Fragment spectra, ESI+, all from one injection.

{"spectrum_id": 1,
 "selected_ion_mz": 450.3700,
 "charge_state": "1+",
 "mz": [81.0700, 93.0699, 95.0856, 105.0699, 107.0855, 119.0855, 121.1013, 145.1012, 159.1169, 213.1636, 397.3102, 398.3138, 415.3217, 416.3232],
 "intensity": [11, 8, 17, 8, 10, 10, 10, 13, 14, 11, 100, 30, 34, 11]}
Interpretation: Small ions: 159.1169 C12H15+, 145.1012 C11H13+, 119.0855 C9H11+, 107.0855 C8H11+, 105.0699 C8H9+, 95.0856 C7H11+, 93.0699 C7H9+, 81.0700 C6H9+. Candidate ion formulas, none certain: C26H48N3O3+ (score 0.15, explains 96%). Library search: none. Retention time: 4.4 min.

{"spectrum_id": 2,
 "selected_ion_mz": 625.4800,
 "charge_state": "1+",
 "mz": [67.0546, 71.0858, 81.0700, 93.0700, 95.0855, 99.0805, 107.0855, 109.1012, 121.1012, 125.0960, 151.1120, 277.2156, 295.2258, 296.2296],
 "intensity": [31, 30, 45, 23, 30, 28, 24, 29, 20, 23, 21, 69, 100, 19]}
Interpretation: Small ions: 109.1012 C8H13+, 107.0855 C8H11+, 95.0855 C7H11+, 93.0700 C7H9+, 81.0700 C6H9+, 71.0858 C5H11+, 67.0546 C5H7+. Candidate ion formulas, none certain: C40H65O5+ (score 0.28, explains 96%); C35H65N2O7+ (score 0.12, explains 96%). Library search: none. Retention time: 5.2 min.

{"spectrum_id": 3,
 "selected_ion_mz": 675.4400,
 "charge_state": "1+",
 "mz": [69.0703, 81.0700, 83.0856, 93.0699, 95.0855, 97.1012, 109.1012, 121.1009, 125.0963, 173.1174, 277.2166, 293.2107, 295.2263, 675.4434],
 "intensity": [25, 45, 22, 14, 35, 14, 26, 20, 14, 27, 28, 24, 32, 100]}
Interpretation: Small ions: 109.1012 C8H13+, 97.1012 C7H13+, 95.0855 C7H11+, 93.0699 C7H9+, 83.0856 C6H11+, 81.0700 C6H9+, 69.0703 C5H9+. No confident formula. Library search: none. Retention time: 5.5 min.

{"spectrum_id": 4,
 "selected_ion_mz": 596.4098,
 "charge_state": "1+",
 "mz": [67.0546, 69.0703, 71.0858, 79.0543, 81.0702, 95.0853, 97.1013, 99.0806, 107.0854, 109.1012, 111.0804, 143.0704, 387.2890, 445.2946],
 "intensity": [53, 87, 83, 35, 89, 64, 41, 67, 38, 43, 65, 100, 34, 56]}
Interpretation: Small ions: 109.1012 C8H13+, 107.0854 C8H11+, 97.1013 C7H13+, 95.0853 C7H11+, 81.0702 C6H9+, 79.0543 C6H7+, 71.0858 C5H11+, 69.0703 C5H9+, 67.0546 C5H7+. Candidate ion formulas, none certain: C40H54NO3+ (score 0.24, explains 96%); C33H59NO6P+ (score 0.15, explains 100%). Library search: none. Retention time: 5.6 min.

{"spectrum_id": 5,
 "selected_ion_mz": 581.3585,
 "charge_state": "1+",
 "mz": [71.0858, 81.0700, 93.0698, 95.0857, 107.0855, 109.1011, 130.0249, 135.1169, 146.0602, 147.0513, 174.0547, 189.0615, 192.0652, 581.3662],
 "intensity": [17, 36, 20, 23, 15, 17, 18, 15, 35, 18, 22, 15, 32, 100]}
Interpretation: Small ions: 135.1169 C10H15+, 109.1011 C8H13+, 107.0855 C8H11+, 95.0857 C7H11+, 93.0698 C7H9+, 81.0700 C6H9+, 71.0858 C5H11+. No confident formula. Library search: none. Retention time: 5.0 min.

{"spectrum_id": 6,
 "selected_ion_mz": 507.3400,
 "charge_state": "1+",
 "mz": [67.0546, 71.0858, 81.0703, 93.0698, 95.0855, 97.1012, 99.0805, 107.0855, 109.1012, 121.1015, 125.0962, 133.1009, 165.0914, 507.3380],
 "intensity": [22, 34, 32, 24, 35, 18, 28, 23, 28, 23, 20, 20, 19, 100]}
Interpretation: Small ions: 109.1012 C8H13+, 107.0855 C8H11+, 97.1012 C7H13+, 95.0855 C7H11+, 93.0698 C7H9+, 81.0703 C6H9+, 71.0858 C5H11+, 67.0546 C5H7+. No confident formula. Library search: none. Retention time: 4.6 min.

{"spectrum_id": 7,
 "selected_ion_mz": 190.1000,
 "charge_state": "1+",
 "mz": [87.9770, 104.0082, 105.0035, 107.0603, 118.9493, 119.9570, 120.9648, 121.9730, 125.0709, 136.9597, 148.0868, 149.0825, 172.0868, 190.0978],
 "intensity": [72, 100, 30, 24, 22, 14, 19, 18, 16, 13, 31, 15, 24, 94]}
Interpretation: No confident formula. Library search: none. Retention time: 7.7 min.

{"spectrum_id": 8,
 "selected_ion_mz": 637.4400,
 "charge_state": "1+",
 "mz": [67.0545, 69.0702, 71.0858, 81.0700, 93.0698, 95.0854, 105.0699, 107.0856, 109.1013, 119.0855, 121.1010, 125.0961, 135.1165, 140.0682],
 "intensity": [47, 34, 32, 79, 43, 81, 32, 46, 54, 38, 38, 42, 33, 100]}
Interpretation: Small ions: 135.1165 C10H15+, 119.0855 C9H11+, 109.1013 C8H13+, 107.0856 C8H11+, 105.0699 C8H9+, 95.0854 C7H11+, 93.0698 C7H9+, 81.0700 C6H9+, 71.0858 C5H11+, 69.0702 C5H9+, 67.0545 C5H7+. No confident formula. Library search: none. Retention time: 4.9 min.

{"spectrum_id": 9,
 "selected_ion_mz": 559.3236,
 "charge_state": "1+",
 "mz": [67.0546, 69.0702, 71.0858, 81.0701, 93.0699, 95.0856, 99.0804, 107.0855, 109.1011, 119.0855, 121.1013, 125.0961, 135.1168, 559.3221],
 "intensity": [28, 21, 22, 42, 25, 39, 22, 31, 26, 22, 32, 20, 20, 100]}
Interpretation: Candidate ion formulas, none certain: C32H47O8+ (score 0.53, explains 100%); C39H43O3+ (score 0.17, explains 100%); C27H47N2O10+ (score 0.16, explains 100%). Top candidate: [M+H]+ of C32H46O8. Assuming C32H47O8+: peaks explained: 135.1168 C10H15+, 125.0961 C8H13O+, 119.0855 C9H11+, 109.1011 C8H13+, 107.0855 C8H11+, 99.0804 C6H11O+, 95.0856 C7H11+, 93.0699 C7H9+, 81.0701 C6H9+, 71.0858 C5H11+, 69.0702 C5H9+, 67.0546 C5H7+. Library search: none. Retention time: 5.1 min.

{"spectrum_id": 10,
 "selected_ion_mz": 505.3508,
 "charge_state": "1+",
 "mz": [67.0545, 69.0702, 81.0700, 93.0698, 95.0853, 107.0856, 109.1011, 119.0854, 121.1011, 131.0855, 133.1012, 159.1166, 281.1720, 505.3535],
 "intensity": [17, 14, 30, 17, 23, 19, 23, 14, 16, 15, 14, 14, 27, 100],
 "assignment": ["C5H7+", "C5H9+", "C6H9+", "C7H9+", "C7H11+", "C8H11+", "C8H13+", "C9H11+", "", "C10H11+", "", "C12H15+", "C14H26NaO4+", "C28H50NaO6+ (precursor)"]}
Interpretation: Likely formula C28H50O6 ([M+Na]+, ion C28H50NaO6+). Retention time: 5.5 min.

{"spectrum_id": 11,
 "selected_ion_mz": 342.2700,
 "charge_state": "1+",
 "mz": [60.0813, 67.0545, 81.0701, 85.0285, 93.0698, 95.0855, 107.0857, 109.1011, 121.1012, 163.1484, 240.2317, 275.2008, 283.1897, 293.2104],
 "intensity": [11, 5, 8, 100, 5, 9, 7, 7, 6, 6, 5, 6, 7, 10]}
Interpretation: Small ions: 109.1011 C8H13+, 107.0857 C8H11+, 95.0855 C7H11+, 85.0285 C4H5O2+, 81.0701 C6H9+, 60.0813 C3H10N+. No confident formula. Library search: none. Retention time: 4.3 min.

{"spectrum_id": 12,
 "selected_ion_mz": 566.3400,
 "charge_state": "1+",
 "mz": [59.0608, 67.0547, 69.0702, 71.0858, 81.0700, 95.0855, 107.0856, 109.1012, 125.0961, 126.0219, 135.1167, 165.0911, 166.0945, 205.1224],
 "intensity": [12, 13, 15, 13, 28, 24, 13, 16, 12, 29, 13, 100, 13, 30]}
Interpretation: Small ions: 135.1167 C10H15+, 109.1012 C8H13+, 107.0856 C8H11+, 95.0855 C7H11+, 81.0700 C6H9+, 71.0858 C5H11+, 69.0702 C5H9+, 67.0547 C5H7+, 59.0608 C2H7N2+. No confident formula. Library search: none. Retention time: 5.4 min.

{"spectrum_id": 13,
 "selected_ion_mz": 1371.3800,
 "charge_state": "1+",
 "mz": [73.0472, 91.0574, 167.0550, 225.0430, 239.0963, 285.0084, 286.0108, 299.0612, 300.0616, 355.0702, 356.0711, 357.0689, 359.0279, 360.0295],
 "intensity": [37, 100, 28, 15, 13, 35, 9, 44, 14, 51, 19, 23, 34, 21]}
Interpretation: Likely siloxane background ion. Retention time: 7.6 min.

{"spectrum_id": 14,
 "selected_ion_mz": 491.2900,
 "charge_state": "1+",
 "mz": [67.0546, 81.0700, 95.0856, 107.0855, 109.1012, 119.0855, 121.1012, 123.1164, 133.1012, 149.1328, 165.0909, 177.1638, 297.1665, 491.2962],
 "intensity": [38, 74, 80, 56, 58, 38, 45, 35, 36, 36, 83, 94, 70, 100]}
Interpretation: Small ions: 149.1328 C11H17+, 123.1164 C9H15+, 119.0855 C9H11+, 109.1012 C8H13+, 107.0855 C8H11+, 95.0856 C7H11+, 81.0700 C6H9+, 67.0546 C5H7+. Candidate ion formulas, none certain: C30H39N2O4+ (score 0.27, explains 94%). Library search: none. Retention time: 4.9 min.

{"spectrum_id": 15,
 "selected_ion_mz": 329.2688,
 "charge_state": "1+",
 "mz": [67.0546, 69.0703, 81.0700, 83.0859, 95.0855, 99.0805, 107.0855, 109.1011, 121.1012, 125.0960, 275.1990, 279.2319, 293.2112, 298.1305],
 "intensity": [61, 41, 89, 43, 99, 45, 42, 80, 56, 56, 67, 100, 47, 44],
 "assignment": ["C5H7+", "C5H9+", "C6H9+", "C6H11+", "C7H11+", "C6H11O+", "C8H11+", "C8H13+", "", "C8H13O+", "", "C18H31O2+ loss of CH6O2", "", ""]}
Interpretation: Likely formula C19H36O4 ([M+H]+, ion C19H37O4+). Retention time: 4.4 min.

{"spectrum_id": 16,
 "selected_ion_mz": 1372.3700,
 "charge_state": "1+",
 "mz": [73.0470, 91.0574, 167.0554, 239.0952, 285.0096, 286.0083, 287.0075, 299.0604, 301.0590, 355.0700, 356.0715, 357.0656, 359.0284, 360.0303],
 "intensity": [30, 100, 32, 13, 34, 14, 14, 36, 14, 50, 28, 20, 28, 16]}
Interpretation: Likely siloxane background ion. Retention time: 6.9 min.

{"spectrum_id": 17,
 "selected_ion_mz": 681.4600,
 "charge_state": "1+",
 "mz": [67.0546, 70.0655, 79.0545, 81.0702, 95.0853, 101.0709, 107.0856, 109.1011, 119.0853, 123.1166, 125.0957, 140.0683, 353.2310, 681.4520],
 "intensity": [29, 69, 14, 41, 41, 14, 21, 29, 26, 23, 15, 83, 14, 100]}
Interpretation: Small ions: 123.1166 C9H15+, 119.0853 C9H11+, 109.1011 C8H13+, 107.0856 C8H11+, 101.0709 C4H9N2O+, 95.0853 C7H11+, 81.0702 C6H9+, 79.0545 C6H7+, 70.0655 C4H8N+, 67.0546 C5H7+. No confident formula. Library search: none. Retention time: 5.0 min.

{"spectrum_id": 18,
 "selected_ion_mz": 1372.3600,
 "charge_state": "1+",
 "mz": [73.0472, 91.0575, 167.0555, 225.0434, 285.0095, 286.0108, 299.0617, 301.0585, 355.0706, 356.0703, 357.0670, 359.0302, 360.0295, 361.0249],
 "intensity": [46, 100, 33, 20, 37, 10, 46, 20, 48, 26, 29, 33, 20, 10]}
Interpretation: Likely siloxane background ion. Retention time: 6.2 min.

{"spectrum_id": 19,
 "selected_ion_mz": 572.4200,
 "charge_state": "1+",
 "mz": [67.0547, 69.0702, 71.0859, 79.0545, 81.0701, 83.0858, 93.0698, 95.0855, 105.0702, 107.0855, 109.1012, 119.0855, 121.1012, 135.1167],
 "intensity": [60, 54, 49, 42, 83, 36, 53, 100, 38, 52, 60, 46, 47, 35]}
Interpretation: Small ions: 135.1167 C10H15+, 119.0855 C9H11+, 109.1012 C8H13+, 107.0855 C8H11+, 105.0702 C8H9+, 95.0855 C7H11+, 93.0698 C7H9+, 83.0858 C6H11+, 81.0701 C6H9+, 79.0545 C6H7+, 71.0859 C5H11+, 69.0702 C5H9+, 67.0547 C5H7+. No confident formula. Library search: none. Retention time: 5.4 min.

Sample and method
Organism: Mus musculus
Instrument: Q Exactive
Preparation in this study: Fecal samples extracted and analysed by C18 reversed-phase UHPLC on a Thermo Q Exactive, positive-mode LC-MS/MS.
Latitude and longitude as deposited: 42.06 N, 87.67 W
Time: before sleep disruption
Method: C18 RP UHPLC, Q Exactive, positive mode
Material: feces
Treatment: sleep disruption
Strain: C57BL/6N
Medium: regular chow diet
Data set: ONR MouseStudy
Accession: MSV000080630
